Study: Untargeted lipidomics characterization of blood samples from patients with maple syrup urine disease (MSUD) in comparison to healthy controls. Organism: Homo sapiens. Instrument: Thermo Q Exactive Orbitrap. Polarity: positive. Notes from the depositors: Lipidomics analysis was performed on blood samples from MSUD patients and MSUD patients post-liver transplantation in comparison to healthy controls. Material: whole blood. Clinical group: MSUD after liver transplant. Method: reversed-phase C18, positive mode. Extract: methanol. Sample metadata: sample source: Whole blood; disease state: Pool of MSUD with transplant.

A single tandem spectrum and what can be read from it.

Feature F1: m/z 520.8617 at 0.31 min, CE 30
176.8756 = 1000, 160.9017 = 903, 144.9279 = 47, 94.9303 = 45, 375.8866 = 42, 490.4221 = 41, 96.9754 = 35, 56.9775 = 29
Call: Reads as inorganic or metal-containing ion. Confidence 0.65.
